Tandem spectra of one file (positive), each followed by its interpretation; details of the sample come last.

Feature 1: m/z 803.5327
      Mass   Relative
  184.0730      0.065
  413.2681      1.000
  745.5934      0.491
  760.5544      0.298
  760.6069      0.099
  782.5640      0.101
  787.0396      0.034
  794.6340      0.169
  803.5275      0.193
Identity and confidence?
Ion formula probably C45H81KO7P+. This ion alone may not settle the call. tR 6.7 min.

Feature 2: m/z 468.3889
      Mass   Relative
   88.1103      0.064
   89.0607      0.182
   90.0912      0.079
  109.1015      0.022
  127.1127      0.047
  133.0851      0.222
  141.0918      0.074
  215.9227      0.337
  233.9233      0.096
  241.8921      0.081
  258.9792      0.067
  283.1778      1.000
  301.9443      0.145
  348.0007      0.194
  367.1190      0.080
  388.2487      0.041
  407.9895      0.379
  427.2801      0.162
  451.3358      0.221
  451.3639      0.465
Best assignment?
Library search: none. No formula scored well. Neutral losses: NH3 to 451.3639. Low-mass fragments fit 90.0912 C4H12NO+. tR 4.4 min.

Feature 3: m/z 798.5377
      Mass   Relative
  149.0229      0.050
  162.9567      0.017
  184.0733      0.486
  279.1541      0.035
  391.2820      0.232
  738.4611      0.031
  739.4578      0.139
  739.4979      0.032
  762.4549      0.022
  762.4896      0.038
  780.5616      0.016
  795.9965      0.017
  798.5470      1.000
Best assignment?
Ion formula probably C45H78NNaO7P+. This ion alone may not settle the call. tR 6.7 min.
Peaks:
149.0229 = C8H5O3+
798.5470 = C45H78NNaO7P+ (precursor)

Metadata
Sample: run type: pooled QC
Data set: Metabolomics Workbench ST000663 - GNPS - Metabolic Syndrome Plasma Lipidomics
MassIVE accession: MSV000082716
